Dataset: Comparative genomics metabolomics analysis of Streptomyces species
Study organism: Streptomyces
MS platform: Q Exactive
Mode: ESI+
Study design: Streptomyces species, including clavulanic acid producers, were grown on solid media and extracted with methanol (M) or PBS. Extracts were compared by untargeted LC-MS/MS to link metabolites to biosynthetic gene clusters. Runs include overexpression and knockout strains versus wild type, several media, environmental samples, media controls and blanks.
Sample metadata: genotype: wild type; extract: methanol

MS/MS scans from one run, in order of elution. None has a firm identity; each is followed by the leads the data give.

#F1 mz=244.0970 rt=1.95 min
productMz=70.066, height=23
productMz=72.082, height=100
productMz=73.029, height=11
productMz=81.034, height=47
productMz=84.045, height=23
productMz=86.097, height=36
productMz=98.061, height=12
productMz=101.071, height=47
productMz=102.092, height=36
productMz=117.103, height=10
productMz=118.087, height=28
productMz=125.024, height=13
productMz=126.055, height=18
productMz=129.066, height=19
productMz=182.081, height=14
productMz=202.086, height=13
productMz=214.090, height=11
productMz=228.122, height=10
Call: Precursor loses C2H2O to 202.086. Best ion formula, uncertain: C14H14NO3+. A better scan would help confirm this.

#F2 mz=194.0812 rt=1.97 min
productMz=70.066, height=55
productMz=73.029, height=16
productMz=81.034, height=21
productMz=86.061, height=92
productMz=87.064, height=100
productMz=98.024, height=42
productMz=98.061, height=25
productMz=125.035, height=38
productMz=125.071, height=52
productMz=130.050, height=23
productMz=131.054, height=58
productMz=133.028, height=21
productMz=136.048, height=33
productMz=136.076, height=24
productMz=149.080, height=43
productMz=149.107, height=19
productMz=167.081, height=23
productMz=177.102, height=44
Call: Fragments: 98.061 C5H8NO+, 98.024 C4H4NO2+, 86.061 C4H8NO+, 70.066 C4H8N+. C10H12NO3+; most likely C10H11NO3 as [M+H]+. No structure assigned. Much of the strong signal is not assigned to this ion.

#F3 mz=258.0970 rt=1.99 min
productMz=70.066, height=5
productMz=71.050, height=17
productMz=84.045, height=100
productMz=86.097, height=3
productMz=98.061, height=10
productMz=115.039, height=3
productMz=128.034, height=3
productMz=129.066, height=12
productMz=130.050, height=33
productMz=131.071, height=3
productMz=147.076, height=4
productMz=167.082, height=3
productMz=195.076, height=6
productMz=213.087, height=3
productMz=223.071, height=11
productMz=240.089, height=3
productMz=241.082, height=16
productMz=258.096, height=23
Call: Best ion formula, uncertain: C11H16NO6+. Another ion of the same compound would help confirm this.

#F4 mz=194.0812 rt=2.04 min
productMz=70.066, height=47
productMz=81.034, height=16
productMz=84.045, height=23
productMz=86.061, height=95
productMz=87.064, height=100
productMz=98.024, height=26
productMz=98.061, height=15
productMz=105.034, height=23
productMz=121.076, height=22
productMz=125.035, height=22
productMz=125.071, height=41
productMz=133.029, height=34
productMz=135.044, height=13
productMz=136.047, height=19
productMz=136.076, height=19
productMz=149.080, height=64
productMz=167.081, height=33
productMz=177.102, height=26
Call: Fragments: 133.029 C8H5O2+, 86.061 C4H8NO+, 70.066 C4H8N+. C10H12NO3+; most likely C10H11NO3 as [M+H]+. No structure assigned. Much of the strong signal is not assigned to this ion.

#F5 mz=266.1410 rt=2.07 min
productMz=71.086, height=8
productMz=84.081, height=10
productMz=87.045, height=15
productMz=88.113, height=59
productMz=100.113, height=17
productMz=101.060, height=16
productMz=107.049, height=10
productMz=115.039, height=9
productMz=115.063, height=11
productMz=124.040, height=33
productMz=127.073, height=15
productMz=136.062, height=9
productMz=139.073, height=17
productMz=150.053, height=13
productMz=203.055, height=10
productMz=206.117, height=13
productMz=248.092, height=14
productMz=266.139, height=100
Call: Assigned ions: 124.040 C6H6NO2+, 101.060 C5H9O2+, 100.113 C6H14N+, 88.113 C5H14N+. Best ion formula, uncertain: C14H20NO4+.

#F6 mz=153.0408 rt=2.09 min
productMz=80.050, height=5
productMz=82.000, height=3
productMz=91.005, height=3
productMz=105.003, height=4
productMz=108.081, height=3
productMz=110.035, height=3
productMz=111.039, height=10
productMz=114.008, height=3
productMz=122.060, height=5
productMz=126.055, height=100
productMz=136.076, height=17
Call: Best ion formula, uncertain: C5H5N4O2+. A better scan would help confirm this. Much of the strong signal is not assigned to this ion.

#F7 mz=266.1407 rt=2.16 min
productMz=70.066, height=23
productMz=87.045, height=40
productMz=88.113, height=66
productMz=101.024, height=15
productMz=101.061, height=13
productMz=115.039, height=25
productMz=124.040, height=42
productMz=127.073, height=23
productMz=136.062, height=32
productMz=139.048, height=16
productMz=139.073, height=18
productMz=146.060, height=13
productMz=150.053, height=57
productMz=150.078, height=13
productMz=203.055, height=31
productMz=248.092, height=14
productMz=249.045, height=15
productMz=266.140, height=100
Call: Best ion formula, uncertain: C14H20NO4+.

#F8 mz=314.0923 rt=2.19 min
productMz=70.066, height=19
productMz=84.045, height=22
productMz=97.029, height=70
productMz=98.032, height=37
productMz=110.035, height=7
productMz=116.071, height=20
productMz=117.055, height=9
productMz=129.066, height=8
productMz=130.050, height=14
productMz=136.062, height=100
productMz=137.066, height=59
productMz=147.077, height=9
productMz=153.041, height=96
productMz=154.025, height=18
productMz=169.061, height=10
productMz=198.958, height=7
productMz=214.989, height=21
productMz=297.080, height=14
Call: Main product ions: 153.041 C5H5N4O2+, 136.062 C5H6N5+, 97.029 C5H5O2+, 84.045 C4H6NO+. [M+H]+ of C11H15N5O4S; a weak lead is 5'-Deoxy-5'-(methylsulfinyl)adenosine, C[S+]([O-])CC1OC(n2cnc3c(N)ncnc32)C(O)C1O or something close to it.
Ranked candidates for C11H15N5O4S [M+H]+: 5'-Deoxy-5'-(methylsulfinyl)adenosine, C[S+]([O-])CC1OC(n2cnc3c(N)ncnc32)C(O)C1O (0.33) | something else (0.67)

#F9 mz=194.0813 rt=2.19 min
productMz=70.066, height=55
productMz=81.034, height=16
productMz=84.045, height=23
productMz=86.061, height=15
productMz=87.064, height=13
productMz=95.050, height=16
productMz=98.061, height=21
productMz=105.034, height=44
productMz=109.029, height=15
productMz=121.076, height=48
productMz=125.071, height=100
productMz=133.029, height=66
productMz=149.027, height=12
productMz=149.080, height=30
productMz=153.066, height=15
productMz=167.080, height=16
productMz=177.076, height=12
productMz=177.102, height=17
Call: Best ion formula, uncertain: C10H12NO3+. A better scan would help confirm this.

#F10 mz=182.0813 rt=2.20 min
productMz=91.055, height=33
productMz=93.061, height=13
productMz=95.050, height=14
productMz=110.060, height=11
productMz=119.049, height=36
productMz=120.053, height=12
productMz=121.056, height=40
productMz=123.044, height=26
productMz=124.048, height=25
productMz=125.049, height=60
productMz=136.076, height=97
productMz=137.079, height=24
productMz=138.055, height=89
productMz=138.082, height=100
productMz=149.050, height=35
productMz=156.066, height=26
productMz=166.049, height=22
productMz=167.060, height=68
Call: Precursor loses CH2O2 to 136.076. C9H12NO3+; most likely C9H11NO3 as [M+H]+. No structure assigned. Much of the strong signal is not assigned to this ion.

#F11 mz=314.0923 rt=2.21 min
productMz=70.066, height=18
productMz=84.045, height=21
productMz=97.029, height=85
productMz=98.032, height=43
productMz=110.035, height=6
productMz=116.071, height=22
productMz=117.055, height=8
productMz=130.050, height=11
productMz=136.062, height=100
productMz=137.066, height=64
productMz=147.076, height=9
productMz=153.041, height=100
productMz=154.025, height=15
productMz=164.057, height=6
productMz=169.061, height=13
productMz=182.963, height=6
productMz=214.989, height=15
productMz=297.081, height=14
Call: Peaks explained: 153.041 C5H5N4O2+, 136.062 C5H6N5+, 116.071 C5H10NO2+, 97.029 C5H5O2+, 84.045 C4H6NO+, 70.066 C4H8N+. [M+H]+ of C11H15N5O4S; a weak lead is 5'-Deoxy-5'-(methylsulfinyl)adenosine, C[S+]([O-])CC1OC(n2cnc3c(N)ncnc32)C(O)C1O or something close to it. Likely class: 5'-deoxyribonucleosides.
Ranked candidates for C11H15N5O4S [M+H]+: 5'-Deoxy-5'-(methylsulfinyl)adenosine, C[S+]([O-])CC1OC(n2cnc3c(N)ncnc32)C(O)C1O (0.34) | something else (0.66)

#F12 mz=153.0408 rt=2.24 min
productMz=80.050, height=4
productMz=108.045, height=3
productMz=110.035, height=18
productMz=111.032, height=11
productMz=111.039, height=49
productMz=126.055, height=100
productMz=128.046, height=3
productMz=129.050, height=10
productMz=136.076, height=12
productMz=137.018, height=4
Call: Precursor loses HNCO to 110.035. C5H5N4O2+; most likely C5H4N4O2 as [M+H]+. No structure assigned. Much of the strong signal is not assigned to this ion.

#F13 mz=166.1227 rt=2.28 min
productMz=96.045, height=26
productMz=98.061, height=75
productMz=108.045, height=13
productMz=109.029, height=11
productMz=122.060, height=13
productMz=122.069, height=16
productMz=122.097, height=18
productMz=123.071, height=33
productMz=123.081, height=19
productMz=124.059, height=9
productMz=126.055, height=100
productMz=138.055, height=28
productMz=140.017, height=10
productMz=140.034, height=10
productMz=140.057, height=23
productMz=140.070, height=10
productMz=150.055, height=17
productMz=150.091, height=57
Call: Precursor loses C5H8 to 98.061. Main product ions: 150.091 C9H12NO+, 98.061 C5H8NO+, 96.045 C5H6NO+. Best ion formula, uncertain: C10H16NO+. Much of the strong signal is not assigned to this ion.

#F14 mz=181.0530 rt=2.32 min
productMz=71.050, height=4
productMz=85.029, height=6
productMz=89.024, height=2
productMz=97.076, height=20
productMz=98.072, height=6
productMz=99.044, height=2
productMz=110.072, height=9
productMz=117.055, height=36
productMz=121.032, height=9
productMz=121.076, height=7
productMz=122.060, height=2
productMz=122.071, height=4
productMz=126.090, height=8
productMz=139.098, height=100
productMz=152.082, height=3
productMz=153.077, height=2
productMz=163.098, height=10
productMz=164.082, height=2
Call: Best ion formula, uncertain: C6H13O4S+. This spectrum alone may not be enough to confirm it. Much of the strong signal is not assigned to this ion.

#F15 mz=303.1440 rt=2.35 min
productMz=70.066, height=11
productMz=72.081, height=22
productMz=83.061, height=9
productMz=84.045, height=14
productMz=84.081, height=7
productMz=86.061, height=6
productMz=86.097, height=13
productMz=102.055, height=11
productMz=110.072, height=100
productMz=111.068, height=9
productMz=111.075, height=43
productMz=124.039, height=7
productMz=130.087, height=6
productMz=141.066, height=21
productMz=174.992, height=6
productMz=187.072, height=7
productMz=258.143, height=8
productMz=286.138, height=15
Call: Fragments with one fitting formula: 141.066 C6H9N2O2+, 110.072 C5H8N3+, 102.055 C4H8NO2+, 84.045 C4H6NO+, 83.061 C4H7N2+. No confident formula. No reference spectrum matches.

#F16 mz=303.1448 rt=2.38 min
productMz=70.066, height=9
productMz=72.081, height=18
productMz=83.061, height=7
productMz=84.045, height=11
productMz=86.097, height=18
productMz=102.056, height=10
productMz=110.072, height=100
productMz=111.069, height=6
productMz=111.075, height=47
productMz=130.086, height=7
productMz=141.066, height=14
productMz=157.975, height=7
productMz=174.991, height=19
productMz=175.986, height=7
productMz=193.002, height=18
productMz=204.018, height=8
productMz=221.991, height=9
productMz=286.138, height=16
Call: Peaks explained: 141.066 C6H9N2O2+, 110.072 C5H8N3+, 86.097 C5H12N+, 72.081 C4H10N+. Best ion formula, uncertain: C15H19N4O3+.
Ranked candidates for C15H18N4O3 [M+H]+: Histidinyl-Phenylalanine, NC(Cc1cnc[nH]1)C(=O)NC(Cc1ccccc1)C(=O)O (0.38) | Phe-his, NC(Cc1ccccc1)C(=O)NC(Cc1cnc[nH]1)C(=O)O (0.04) | something else (0.58)

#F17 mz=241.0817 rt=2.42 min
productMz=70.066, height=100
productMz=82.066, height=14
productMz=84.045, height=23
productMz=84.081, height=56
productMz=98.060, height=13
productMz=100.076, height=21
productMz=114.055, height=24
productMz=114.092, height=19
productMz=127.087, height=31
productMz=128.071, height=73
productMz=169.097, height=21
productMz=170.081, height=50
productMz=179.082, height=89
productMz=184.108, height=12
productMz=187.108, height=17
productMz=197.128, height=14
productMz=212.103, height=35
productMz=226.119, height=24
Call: Best ion formula, uncertain: C10H13N2O5+. Another ion of the same compound would help confirm this.

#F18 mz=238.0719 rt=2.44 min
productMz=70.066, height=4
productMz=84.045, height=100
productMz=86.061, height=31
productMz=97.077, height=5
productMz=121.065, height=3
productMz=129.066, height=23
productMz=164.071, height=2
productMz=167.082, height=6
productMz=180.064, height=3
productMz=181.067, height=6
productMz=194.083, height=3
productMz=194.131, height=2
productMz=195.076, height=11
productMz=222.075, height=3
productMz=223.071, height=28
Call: Composition C11H12NO5+; not identified further. A better scan would help confirm this.

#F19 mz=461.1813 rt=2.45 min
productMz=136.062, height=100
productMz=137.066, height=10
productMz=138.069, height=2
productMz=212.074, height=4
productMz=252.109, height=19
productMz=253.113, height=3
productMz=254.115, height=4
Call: Fragments with one fitting formula: 136.062 C5H6N5+. Formula candidates: C17H29N6O7S+ 0.15. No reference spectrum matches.

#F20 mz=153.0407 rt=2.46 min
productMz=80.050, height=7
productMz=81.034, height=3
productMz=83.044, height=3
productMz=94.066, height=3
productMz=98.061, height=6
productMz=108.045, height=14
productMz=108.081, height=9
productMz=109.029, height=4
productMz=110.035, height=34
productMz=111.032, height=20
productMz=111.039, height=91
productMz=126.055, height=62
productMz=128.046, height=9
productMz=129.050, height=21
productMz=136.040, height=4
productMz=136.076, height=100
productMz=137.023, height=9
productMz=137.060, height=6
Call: Precursor loses HNCO to 110.035. C5H5N4O2+; most likely C5H4N4O2 as [M+H]+. No structure assigned. Much of the strong signal is not assigned to this ion.

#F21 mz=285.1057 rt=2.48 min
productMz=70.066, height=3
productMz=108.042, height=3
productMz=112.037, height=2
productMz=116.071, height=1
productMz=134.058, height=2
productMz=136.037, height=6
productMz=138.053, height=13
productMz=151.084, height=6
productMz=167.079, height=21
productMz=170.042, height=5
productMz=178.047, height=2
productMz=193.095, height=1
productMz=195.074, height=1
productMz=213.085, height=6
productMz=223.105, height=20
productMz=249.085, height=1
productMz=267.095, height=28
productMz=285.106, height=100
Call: Precursor loses H2O to 267.095. Fragments: 267.095 C10H16N2NaO5+, 223.105 C9H16N2NaO3+, 167.079 C6H12N2NaO2+. C10H18N2NaO6+; most likely C10H18N2O6 as [M+Na]+. No structure assigned.

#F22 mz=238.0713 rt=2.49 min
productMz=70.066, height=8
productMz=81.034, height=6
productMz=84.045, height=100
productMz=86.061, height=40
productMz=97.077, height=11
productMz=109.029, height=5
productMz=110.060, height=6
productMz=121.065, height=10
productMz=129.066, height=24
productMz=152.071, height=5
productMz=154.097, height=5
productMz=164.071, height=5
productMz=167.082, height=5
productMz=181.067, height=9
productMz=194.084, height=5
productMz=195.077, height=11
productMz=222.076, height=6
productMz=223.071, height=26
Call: Composition C11H12NO5+; not identified further. A better scan would help confirm this.

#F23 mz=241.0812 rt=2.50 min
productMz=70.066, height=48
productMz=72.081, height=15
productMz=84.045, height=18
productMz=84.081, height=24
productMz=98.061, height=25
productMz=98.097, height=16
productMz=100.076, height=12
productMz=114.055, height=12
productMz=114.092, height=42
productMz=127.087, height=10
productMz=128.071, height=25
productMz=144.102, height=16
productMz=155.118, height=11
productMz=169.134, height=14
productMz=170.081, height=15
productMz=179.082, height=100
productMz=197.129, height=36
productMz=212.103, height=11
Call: Fragments with one fitting formula: 128.071 C6H10NO2+, 114.092 C6H12NO+, 98.061 C5H8NO+, 84.081 C5H10N+, 84.045 C4H6NO+. No confident formula. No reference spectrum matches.

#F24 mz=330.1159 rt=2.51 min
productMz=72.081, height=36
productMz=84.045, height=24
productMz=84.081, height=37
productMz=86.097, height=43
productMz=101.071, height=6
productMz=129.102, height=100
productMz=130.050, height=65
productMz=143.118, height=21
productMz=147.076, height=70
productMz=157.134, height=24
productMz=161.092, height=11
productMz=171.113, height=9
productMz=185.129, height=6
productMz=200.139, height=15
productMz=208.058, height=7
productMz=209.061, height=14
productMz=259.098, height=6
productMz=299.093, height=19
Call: Composition C12H21NNaO8+; not identified further. A better scan would help confirm this.

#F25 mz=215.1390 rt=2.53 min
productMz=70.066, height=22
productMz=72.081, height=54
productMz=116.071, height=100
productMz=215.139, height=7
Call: Fragments: 116.071 C5H10NO2+, 72.081 C4H10N+, 70.066 C4H8N+. [M+H]+ of C10H18N2O3; probably Valylproline, CC(C)C(N)C(=O)N1CCCC1C(=O)O or a near isomer.
Ranked candidates for C10H18N2O3 [M+H]+: Valylproline, CC(C)C(N)C(=O)N1CCCC1C(=O)O (0.77) | something else (0.23)
